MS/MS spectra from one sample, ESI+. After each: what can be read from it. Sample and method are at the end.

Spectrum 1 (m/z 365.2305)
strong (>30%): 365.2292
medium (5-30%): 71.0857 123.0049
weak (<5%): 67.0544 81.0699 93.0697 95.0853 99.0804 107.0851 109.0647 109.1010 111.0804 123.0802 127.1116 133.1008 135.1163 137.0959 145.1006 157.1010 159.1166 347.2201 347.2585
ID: Mass differences fit H2O to 347.2201. By mass alone: 159.1166 C12H15+, 157.1010 C12H13+, 145.1006 C11H13+, 137.0959 C9H13O+, 135.1163 C10H15+, 133.1008 C10H13+, 127.1116 C8H15O+, 123.0802 C8H11O+, 111.0804 C7H11O+, 109.1010 C8H13+, 109.0647 C7H9O+, 107.0851 C8H11+, 99.0804 C6H11O+, 95.0853 C7H11+, 93.0697 C7H9+, 81.0699 C6H9+, 71.0857 C5H11+, 67.0544 C5H7+. Tentative formulas, best first: C19H34NaO5+ (score 0.11, explains 92%). RT 6.1 min.

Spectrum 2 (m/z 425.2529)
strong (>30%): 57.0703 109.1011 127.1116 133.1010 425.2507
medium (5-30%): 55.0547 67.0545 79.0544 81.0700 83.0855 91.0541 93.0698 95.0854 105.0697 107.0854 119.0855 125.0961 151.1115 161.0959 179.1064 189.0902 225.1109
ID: Tentative formulas, best first: C23H37O7+ (score 0.77, explains 88%). Assuming C23H37O7+: main product ions: 189.0902 C12H13O2+, 179.1064 C11H15O2+, 161.0959 C11H13O+, 151.1115 C10H15O+, 133.1010 C10H13+, 127.1116 C8H15O+, 119.0855 C9H11+, 109.1011 C8H13+, 107.0854 C8H11+, 105.0697 C8H9+, 95.0854 C7H11+, 93.0698 C7H9+, 91.0541 C7H7+, 83.0855 C6H11+, 81.0700 C6H9+, 79.0544 C6H7+, 67.0545 C5H7+, 57.0703 C4H9+, 55.0547 C4H7+. RT 6.1 min.

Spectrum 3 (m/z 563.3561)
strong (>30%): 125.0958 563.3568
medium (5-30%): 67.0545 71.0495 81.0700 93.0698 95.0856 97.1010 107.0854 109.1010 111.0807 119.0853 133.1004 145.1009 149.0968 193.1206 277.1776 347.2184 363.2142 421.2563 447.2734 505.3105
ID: Tentative composition C30H52NaO8+. This spectrum alone may not be enough to confirm it. Confidence 0.57. RT 6.2 min.
Peak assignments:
  67.0545 = C5H7+
  71.0495 = C4H7O+
  81.0700 = C6H9+
  93.0698 = C7H9+
  95.0856 = C7H11+
  97.1010 = C7H13+
  107.0854 = C8H11+
  109.1010 = C8H13+
  111.0807 = C7H11O+
  119.0853 = C9H11+
  133.1004 = C10H13+
  145.1009 = C11H13+
  149.0968 = C10H13O+
  193.1206 = C10H18NaO2+
  277.1776 = C15H26NaO3+
  347.2184 = C19H32NaO4+
  363.2142 = C19H32NaO5+
  421.2563 = C22H38NaO6+
  563.3568 = C30H52NaO8+ precursor

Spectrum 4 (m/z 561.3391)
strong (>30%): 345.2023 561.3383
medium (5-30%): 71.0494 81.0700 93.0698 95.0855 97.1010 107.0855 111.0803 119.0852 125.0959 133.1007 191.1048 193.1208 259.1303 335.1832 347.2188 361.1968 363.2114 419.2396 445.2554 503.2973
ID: Likely formula C30H50O8 ([M+Na]+, ion C30H50NaO8+). A better scan would help confirm this. Confidence 0.77. RT 6.2 min.
Peak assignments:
  71.0494 = C4H7O+
  81.0700 = C6H9+
  93.0698 = C7H9+
  95.0855 = C7H11+
  97.1010 = C7H13+
  107.0855 = C8H11+
  111.0803 = C7H11O+
  119.0852 = C9H11+
  133.1007 = C10H13+
  191.1048 = C10H16NaO2+
  259.1303 = C14H20NaO3+
  335.1832 = C17H28NaO5+
  345.2023 = C19H30NaO4+
  347.2188 = C19H32NaO4+
  419.2396 = C22H36NaO6+
  445.2554 = C24H38NaO6+
  503.2973 = C27H44NaO7+ (loss of C3H6O)
  561.3383 = C30H50NaO8+ precursor

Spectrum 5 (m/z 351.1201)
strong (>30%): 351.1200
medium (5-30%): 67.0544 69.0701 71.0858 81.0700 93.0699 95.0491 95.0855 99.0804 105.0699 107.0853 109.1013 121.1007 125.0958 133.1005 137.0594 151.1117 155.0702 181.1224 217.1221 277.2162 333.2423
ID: Likely formula C19H20O5 ([M+Na]+, ion C19H20NaO5+). Another ion of the same compound would help confirm this. Confidence 0.81. RT 6.2 min.
Peak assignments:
  67.0544 = C5H7+
  69.0701 = C5H9+
  71.0858 = C5H11+
  81.0700 = C6H9+
  93.0699 = C7H9+
  95.0491 = C6H7O+
  95.0855 = C7H11+
  99.0804 = C6H11O+
  105.0699 = C8H9+
  107.0853 = C8H11+
  109.1013 = C8H13+
  121.1007 = C9H13+
  133.1005 = C10H13+
  137.0594 = C8H9O2+
  151.1117 = C10H15O+
  155.0702 = C8H11O3+
  181.1224 = C11H17O2+
  217.1221 = C14H17O2+
  351.1200 = C19H20NaO5+ precursor

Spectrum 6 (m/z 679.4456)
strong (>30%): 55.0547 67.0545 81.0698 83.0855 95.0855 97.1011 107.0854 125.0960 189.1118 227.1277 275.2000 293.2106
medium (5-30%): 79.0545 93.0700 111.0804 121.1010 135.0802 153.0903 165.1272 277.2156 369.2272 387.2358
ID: By mass alone: 165.1272 C11H17O+, 135.0802 C9H11O+, 121.1010 C9H13+, 111.0804 C7H11O+, 107.0854 C8H11+, 97.1011 C7H13+, 95.0855 C7H11+, 93.0700 C7H9+, 83.0855 C6H11+, 81.0698 C6H9+, 79.0545 C6H7+, 67.0545 C5H7+. Tentative formulas, best first: C44H59N2O4+ (score 0.11, explains 87%). RT 6.2 min.

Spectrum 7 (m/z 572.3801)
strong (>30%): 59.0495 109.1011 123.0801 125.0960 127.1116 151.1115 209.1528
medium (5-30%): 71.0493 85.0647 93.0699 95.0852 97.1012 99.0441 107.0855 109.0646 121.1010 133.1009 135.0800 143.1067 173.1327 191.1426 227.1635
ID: By mass alone: 173.1327 C13H17+, 151.1115 C10H15O+, 143.1067 C8H15O2+, 135.0800 C9H11O+, 133.1009 C10H13+, 127.1116 C8H15O+, 123.0801 C8H11O+, 121.1010 C9H13+, 109.1011 C8H13+, 109.0646 C7H9O+, 107.0855 C8H11+, 99.0441 C5H7O2+, 97.1012 C7H13+, 95.0852 C7H11+, 93.0699 C7H9+, 85.0647 C5H9O+, 71.0493 C4H7O+, 59.0495 C3H7O+. Tentative formulas, best first: C30H54NO9+ (score 0.21, explains 100%). RT 6.2 min.

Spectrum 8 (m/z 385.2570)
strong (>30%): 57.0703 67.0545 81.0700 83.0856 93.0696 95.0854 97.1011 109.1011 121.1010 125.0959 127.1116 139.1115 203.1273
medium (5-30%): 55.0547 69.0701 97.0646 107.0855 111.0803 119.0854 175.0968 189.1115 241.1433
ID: Tentative composition C21H37O6+. Another ion of the same compound would help confirm this. Confidence 0.52. RT 6.2 min.
Peak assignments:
  55.0547 = C4H7+
  57.0703 = C4H9+
  67.0545 = C5H7+
  69.0701 = C5H9+
  81.0700 = C6H9+
  83.0856 = C6H11+
  93.0696 = C7H9+
  95.0854 = C7H11+
  97.0646 = C6H9O+
  97.1011 = C7H13+
  107.0855 = C8H11+
  109.1011 = C8H13+
  111.0803 = C7H11O+
  119.0854 = C9H11+
  121.1010 = C9H13+
  127.1116 = C8H15O+
  139.1115 = C9H15O+
  175.0968 = C8H15O4+
  189.1115 = C9H17O4+
  203.1273 = C10H19O4+
  241.1433 = C13H21O4+

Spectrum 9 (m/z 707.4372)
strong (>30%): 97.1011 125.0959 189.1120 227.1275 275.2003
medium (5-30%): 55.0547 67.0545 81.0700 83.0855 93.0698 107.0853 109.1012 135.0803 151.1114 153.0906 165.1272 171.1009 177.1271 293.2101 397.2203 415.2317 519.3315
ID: By mass alone: 171.1009 C9H15O3+, 165.1272 C11H17O+, 151.1114 C10H15O+, 135.0803 C9H11O+, 109.1012 C8H13+, 107.0853 C8H11+, 97.1011 C7H13+, 93.0698 C7H9+, 83.0855 C6H11+, 81.0700 C6H9+, 67.0545 C5H7+. Tentative formulas, best first: C39H63O11+ (score 0.23, explains 92%). RT 6.3 min.

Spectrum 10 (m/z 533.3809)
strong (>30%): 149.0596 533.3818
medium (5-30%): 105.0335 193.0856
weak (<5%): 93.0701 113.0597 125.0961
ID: Tentative formulas, best first: C30H54NaO6+ (score 0.08, explains 90%). RT 6.3 min.

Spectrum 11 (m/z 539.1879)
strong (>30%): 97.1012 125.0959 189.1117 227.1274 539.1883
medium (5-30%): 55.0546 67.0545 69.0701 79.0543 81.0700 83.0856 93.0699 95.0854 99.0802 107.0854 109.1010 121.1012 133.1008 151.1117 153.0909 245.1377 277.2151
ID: Tentative composition C27H32NaO10+. Class: Benzene and substituted derivatives. Another ion of the same compound would help confirm this. Confidence 0.87. RT 6.3 min.
Peak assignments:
  55.0546 = C4H7+
  67.0545 = C5H7+
  69.0701 = C5H9+
  79.0543 = C6H7+
  81.0700 = C6H9+
  83.0856 = C6H11+
  93.0699 = C7H9+
  95.0854 = C7H11+
  97.1012 = C7H13+
  99.0802 = C6H11O+
  107.0854 = C8H11+
  109.1010 = C8H13+
  121.1012 = C9H13+
  133.1008 = C10H13+
  151.1117 = C10H15O+
  153.0909 = C9H13O2+
  189.1117 = C9H17O4+
  227.1274 = C12H19O4+
  245.1377 = C12H21O5+
  539.1883 = C27H32NaO10+ precursor

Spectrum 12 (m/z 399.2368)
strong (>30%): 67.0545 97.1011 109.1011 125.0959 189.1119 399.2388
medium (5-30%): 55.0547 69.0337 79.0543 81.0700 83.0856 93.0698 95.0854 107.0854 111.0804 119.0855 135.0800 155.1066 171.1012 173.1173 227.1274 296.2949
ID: Likely formula C21H34O7 ([M+H]+, ion C21H35O7+). Confidence 0.72. RT 6.3 min.
Peak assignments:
  55.0547 = C4H7+
  67.0545 = C5H7+
  69.0337 = C4H5O+
  79.0543 = C6H7+
  81.0700 = C6H9+
  83.0856 = C6H11+
  93.0698 = C7H9+
  95.0854 = C7H11+
  97.1011 = C7H13+
  107.0854 = C8H11+
  109.1011 = C8H13+
  111.0804 = C7H11O+
  119.0855 = C9H11+
  135.0800 = C9H11O+
  155.1066 = C9H15O2+
  171.1012 = C9H15O3+
  173.1173 = C9H17O3+
  189.1119 = C9H17O4+
  227.1274 = C12H19O4+
  399.2388 = C21H35O7+ precursor

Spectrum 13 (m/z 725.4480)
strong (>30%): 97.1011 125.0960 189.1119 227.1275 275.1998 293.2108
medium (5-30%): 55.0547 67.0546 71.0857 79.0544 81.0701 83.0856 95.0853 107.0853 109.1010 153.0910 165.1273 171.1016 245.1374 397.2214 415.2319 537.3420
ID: By mass alone: 171.1016 C9H15O3+, 165.1273 C11H17O+, 153.0910 C9H13O2+, 109.1010 C8H13+, 107.0853 C8H11+, 97.1011 C7H13+, 95.0853 C7H11+, 83.0856 C6H11+, 81.0701 C6H9+, 79.0544 C6H7+, 71.0857 C5H11+, 67.0546 C5H7+. Tentative formulas, best first: C39H65O12+ (score 0.17, explains 96%). RT 6.3 min.

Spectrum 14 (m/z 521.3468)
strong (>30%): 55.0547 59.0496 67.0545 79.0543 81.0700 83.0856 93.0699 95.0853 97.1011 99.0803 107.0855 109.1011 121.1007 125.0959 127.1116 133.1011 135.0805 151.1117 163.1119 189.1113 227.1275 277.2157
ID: Tentative composition C30H49O7+. Confidence 0.63. RT 6.3 min.
Peak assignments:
  55.0547 = C4H7+
  59.0496 = C3H7O+
  67.0545 = C5H7+
  79.0543 = C6H7+
  81.0700 = C6H9+
  83.0856 = C6H11+
  93.0699 = C7H9+
  95.0853 = C7H11+
  97.1011 = C7H13+
  99.0803 = C6H11O+
  107.0855 = C8H11+
  109.1011 = C8H13+
  121.1007 = C9H13+
  127.1116 = C8H15O+
  133.1011 = C10H13+
  135.0805 = C9H11O+
  151.1117 = C10H15O+
  163.1119 = C11H15O+
  189.1113 = C9H17O4+
  227.1275 = C12H19O4+
  277.2157 = C18H29O2+

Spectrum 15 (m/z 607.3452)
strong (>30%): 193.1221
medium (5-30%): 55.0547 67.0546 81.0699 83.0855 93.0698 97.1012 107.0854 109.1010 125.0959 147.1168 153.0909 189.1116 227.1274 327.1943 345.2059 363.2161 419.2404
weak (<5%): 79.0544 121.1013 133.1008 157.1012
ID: Tentative formulas, best first: C33H51O10+ (score 0.54, explains 91%); C31H52NaO10+ (score 0.10, explains 96%). Assuming C33H51O10+: assigned ions: 363.2161 C21H31O5+, 345.2059 C21H29O4+, 327.1943 C21H27O3+, 227.1274 C12H19O4+, 193.1221 C12H17O2+, 189.1116 C9H17O4+, 157.1012 C12H13+, 153.0909 C9H13O2+, 147.1168 C11H15+, 133.1008 C10H13+, 121.1013 C9H13+, 109.1010 C8H13+, 107.0854 C8H11+, 97.1012 C7H13+, 93.0698 C7H9+, 83.0855 C6H11+, 81.0699 C6H9+, 79.0544 C6H7+, 67.0546 C5H7+, 55.0547 C4H7+. RT 6.3 min.

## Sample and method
Source given for the study: environmental samples
Acquired on: Q Exactive
Method: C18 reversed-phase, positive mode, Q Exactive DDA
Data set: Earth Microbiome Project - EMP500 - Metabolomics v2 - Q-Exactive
